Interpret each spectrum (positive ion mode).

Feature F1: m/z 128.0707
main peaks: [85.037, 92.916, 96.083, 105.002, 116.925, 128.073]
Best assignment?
The ion is C6H10NO2+. RT = 1.3 min

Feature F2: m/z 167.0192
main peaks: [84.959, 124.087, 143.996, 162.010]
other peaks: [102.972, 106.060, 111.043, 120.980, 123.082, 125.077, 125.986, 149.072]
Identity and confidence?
Likely inorganic or metal-containing ion. Estimated probability 0.80. RT = 1.6 min

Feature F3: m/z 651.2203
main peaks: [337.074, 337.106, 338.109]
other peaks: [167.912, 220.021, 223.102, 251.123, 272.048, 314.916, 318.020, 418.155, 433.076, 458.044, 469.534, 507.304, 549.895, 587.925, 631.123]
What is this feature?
[2M+Na]+ of C18H18O5; a weak lead is Diethylene glycol dibenzoate, O=C(OCCOCCOC(=O)c1ccccc1)c1ccccc1 or something close to it. This ion alone may not settle the call. Estimated probability 0.55. RT = 2.4 min

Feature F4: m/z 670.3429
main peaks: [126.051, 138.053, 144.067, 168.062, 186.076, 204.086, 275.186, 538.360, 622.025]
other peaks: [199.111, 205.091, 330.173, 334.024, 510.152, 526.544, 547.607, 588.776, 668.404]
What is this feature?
Ion formula probably C33H52NO13+. Estimated probability 0.53. RT = 2.6 min.
Peaks:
- 275.186 C14H27O5+
- 204.086 C8H14NO5+
- 199.111 C14H15O+
- 186.076 C8H12NO4+

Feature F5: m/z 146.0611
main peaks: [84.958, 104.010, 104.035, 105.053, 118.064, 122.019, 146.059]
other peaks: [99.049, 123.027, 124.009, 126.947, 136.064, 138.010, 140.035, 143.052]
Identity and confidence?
Ion formula probably C9H8NO+. This scan alone may not settle the call. RT = 2.7 min

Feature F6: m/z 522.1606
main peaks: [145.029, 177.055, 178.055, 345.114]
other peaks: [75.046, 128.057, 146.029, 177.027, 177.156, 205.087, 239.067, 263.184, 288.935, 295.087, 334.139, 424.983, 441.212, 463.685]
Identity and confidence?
Ion formula probably C24H29N2O9S+. The selected precursor is its M+1 isotope peak. Estimated probability 0.53. RT = 3.1 min

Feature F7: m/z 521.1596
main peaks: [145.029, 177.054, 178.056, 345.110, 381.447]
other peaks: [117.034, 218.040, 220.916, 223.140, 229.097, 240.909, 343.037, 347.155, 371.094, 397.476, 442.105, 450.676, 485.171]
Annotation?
Ion C24H29N2O9S+, likely [M+H]+ of C24H28N2O9S; structure open. This scan alone may not settle the call. Estimated probability 0.73. RT = 3.1 min.
Peaks:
- 343.037 C16H11N2O5S+ (loss of C8H18O4)
- 229.097 C13H13N2O2+
- 177.054 C10H9O3+
- 145.029 C9H5O2+
- 117.034 C8H5O+

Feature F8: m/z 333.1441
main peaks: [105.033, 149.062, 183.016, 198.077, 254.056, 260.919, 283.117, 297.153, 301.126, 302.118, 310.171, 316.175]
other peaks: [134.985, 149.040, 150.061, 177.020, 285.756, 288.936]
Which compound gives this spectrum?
The ion is C17H21N2O5+. This scan alone may not settle the call. Much of the strong signal is not assigned to this ion. RT = 3.3 min

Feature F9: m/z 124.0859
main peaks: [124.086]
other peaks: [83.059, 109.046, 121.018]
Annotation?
Ion formula probably C6H10N3+. This scan alone may not settle the call. RT = 3.7 min

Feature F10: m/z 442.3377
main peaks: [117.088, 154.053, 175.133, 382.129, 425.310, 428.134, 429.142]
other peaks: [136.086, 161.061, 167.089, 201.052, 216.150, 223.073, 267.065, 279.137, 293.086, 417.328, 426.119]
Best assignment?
Ion formula probably C21H48NO8+. This scan alone may not settle the call. Much of the strong signal is not assigned to this ion. RT = 3.9 min

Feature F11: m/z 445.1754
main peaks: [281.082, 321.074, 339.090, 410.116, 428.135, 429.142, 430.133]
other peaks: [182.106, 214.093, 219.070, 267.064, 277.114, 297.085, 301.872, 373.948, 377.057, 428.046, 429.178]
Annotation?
Tentative formulas, best first: C26H25N2O5+ 0.10. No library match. RT = 4.0 min

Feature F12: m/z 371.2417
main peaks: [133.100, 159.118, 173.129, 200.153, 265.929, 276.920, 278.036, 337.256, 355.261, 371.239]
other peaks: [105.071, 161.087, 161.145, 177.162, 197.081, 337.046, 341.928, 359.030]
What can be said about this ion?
Losses from the precursor: H2S to 337.256. By mass alone: 159.118 C12H15+, 105.071 C8H9+. No formula scored well. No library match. RT = 4.4 min

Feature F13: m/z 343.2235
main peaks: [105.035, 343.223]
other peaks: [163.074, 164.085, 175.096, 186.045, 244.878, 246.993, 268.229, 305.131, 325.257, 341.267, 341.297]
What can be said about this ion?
Ion formula probably C20H32NaO3+. This ion alone may not settle the call. RT = 6.0 min

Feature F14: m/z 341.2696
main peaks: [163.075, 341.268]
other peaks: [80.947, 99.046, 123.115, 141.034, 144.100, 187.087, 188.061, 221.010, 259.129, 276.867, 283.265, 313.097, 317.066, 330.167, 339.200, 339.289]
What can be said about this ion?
Ion formula probably C20H37O4+. This scan alone may not settle the call. RT = 6.5 min

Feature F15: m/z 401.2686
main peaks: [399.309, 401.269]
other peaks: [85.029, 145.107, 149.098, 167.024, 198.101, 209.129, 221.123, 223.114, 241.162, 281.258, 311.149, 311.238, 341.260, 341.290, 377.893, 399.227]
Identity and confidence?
Ion formula probably C23H38NaO4+. This ion alone may not settle the call. Much of the strong signal is not assigned to this ion. RT = 6.7 min

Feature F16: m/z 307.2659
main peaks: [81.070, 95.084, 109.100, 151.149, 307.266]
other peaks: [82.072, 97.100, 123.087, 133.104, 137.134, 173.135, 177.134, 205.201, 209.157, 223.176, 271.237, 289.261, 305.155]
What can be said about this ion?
The ion is C20H35O2+. This scan alone may not settle the call. RT = 7.4 min

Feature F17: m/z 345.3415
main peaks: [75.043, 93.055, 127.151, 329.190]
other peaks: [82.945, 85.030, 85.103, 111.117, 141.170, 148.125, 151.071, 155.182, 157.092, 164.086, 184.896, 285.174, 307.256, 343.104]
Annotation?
By mass alone: 111.117 C8H15+, 93.055 C3H9O3+, 75.043 C3H7O2+. No formula scored well. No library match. RT = 8.1 min

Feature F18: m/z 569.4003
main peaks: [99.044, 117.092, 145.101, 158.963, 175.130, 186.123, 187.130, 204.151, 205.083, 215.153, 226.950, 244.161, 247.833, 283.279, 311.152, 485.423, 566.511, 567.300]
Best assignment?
By mass alone: 145.101 C11H13+, 117.092 C6H13O2+. No formula scored well. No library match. RT = 8.6 min

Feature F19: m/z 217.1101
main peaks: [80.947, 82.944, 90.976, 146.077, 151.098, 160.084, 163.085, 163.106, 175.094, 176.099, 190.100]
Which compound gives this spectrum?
Likely inorganic or metal-containing ion. This scan alone may not settle the call. Estimated probability 0.59. RT = 8.7 min

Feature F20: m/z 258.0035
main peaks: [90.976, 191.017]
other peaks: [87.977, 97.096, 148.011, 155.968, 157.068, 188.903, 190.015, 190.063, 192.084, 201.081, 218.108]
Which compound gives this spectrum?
Likely inorganic or metal-containing ion. This scan alone may not settle the call. Estimated probability 0.73. RT = 9.2 min

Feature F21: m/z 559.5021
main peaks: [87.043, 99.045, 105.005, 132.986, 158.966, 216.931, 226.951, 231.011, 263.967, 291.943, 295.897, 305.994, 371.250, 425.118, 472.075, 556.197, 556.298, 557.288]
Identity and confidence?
By mass alone: 99.045 C5H7O2+, 87.043 C4H7O2+. No formula scored well. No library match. RT = 9.6 min

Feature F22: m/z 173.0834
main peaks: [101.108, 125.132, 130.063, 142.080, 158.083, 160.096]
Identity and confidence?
No formula scored well. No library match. RT = 9.8 min

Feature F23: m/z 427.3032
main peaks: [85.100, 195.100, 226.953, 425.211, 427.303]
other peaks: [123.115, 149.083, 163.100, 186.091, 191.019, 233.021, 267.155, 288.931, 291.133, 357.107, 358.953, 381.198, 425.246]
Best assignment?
By mass alone: 85.100 C6H13+. No formula scored well. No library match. RT = 9.9 min

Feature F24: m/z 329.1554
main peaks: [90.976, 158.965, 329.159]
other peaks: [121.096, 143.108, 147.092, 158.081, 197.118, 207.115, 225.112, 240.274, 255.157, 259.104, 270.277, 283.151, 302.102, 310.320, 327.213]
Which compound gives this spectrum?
Losses from the precursor: CH2O2 to 283.151. By mass alone: 143.108 C8H15O2+, 121.096 C4H13N2O2+. No formula scored well. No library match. RT = 9.9 min

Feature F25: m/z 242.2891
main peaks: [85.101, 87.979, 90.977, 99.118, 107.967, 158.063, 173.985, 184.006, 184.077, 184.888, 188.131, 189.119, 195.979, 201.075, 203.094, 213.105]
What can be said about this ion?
No formula scored well. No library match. RT = 10.2 min

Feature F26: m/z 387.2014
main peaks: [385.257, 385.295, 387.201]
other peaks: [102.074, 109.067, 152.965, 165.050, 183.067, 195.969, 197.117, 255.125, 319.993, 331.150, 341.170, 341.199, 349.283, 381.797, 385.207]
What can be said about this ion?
Ion formula probably C20H27N4O4+. This scan alone may not settle the call. RT = 10.4 min

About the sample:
Sample origin: Homo sapiens
MS platform: impact
Preparation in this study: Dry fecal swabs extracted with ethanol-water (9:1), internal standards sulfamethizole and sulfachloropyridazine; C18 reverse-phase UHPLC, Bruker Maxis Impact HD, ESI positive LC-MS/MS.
Clinical group: healthy
Method: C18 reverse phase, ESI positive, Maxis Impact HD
Time: day 0
Extract: ethanol-water (9:1)
Material: feces
Project: Malawi Legume Study
Tags: Stool, metabolomics
